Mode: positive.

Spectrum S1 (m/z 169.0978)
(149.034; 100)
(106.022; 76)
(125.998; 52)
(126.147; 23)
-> Best ion formula, uncertain: C8H13N2O2+. Much of the strong signal is not assigned to this ion. tR 3.5 min.

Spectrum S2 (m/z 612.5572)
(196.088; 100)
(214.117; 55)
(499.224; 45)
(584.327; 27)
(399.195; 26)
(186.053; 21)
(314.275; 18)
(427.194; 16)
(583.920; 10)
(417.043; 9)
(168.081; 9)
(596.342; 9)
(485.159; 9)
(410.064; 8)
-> Best ion formula, uncertain: C37H74NO5+. Much of the strong signal is not assigned to this ion. tR 10.7 min.

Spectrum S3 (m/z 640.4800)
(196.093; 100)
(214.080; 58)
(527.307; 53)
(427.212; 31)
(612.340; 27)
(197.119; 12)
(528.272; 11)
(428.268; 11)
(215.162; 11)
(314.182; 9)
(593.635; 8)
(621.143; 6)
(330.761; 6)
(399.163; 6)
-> Peaks explained: 428.268 C22H38NO7+, 314.182 C12H28NO8+, 215.162 C12H23O3+. Best ion formula, uncertain: C36H66NO8+. Much of the strong signal is not assigned to this ion. tR 18.6 min.

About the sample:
Organism or sample type: Fungi
Mass spectrometer: amaZon X
Preparation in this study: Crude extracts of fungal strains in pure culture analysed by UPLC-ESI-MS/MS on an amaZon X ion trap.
Setting: root endosphere isolate
Method: UPLC-ESI-MS/MS, amaZon X
Material: crude extract of pure fungal culture
Project: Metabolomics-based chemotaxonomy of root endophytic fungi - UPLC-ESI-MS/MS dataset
Tags: Endophytes, Fungi
